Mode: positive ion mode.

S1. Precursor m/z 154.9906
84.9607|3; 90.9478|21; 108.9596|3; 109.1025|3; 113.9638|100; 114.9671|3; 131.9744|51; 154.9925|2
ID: Reads as inorganic or metal-containing ion. Elutes at 222 s.

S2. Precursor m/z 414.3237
130.1227|18 = C7H16NO+; 228.1960|19 = C13H26NO2+; 254.2115|26 = C15H28NO2+; 260.1856|17 = C13H26NO4+; 272.2220|100 = C15H30NO3+; 273.2253|21; 340.0539|17; 396.3117|23 = C23H42NO4+ (H2O lost); 397.3146|7; 414.3214|24 = precursor
ID: Tentative composition C23H44NO5+. This scan alone may not settle the call. Elutes at 223 s.

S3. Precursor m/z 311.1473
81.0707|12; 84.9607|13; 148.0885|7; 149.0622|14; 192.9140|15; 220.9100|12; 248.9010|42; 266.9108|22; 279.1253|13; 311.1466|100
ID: Tentative composition C14H24NaO6+. The call may need more than this one scan. Much of the strong signal is not assigned to this ion. Elutes at 224 s.

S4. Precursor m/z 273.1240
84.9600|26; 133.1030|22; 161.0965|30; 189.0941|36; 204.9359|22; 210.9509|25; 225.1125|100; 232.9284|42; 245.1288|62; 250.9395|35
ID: Precursor loses CO to 245.1288. Elutes at 224 s.

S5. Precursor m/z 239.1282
103.0754|42 = C5H11O2+; 105.0336|100 = C7H5O+; 107.0491|24 = C7H7O+; 109.0286|42 = C6H5O2+; 153.1279|25 = C10H17O+ (C3H2O3 lost); 161.0963|31 = C11H13O+ (C2H6O3 lost); 163.0757|96 = C10H11O2+ (C3H8O2 lost); 163.1141|26; 189.0915|31 = C12H13O2+ (CH6O2 lost); 225.1125|33 = C12H17O4+ (CH2 lost)
ID: Tentative composition C13H19O4+. Elutes at 224 s.

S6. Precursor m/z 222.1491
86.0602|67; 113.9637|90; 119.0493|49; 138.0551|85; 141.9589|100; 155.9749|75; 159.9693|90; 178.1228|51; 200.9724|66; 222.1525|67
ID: Tentative composition C13H20NO2+. This scan alone may not settle the call. Elutes at 225 s.

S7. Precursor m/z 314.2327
88.1122|89 = C5H14N+; 111.0441|23 = C6H7O2+; 163.1119|31 = C11H15O+; 181.1225|37 = C11H17O2+; 191.1066|38; 209.1178|21; 227.1285|36 = C12H19O4+ (C5H13N lost); 296.2216|100 = C17H30NO3+ (H2O lost); 297.2248|18; 314.2332|21 = precursor
ID: Tentative composition C17H32NO4+. Elutes at 225 s.

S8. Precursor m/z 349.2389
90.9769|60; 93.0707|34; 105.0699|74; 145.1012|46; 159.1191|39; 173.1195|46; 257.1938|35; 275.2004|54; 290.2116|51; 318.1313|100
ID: Ion formula C21H33O4+; adduct and structure open. This scan alone may not settle the call. Elutes at 226 s.

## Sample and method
Species: Zea mays
Instrument: Q-Exactive
Study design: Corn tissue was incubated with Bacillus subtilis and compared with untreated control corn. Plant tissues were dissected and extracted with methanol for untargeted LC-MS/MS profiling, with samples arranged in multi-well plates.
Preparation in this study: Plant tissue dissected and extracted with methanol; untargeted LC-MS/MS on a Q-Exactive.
Treatment: untreated control
Material: corn plant tissue
Extract: methanol
Data set: Corn-Bacillus Interaction V
